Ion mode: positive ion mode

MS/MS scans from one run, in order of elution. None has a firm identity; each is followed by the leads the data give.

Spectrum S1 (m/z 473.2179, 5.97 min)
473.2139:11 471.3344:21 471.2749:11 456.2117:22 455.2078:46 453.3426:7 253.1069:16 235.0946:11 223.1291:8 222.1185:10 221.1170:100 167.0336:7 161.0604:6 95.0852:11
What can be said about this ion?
Low-mass fragments fit 95.0852 C7H11+.

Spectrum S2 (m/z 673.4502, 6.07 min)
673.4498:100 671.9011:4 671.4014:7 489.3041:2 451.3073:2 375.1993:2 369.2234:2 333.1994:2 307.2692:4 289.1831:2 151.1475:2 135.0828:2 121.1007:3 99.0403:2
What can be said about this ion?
Low-mass fragments fit 151.1475 C11H19+, 121.1007 C9H13+.

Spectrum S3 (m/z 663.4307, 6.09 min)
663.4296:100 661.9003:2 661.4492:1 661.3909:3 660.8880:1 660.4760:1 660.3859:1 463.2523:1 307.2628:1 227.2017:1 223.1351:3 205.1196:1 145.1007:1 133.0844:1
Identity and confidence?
Tentative composition C32H64NaO12+. This ion alone may not settle the call.
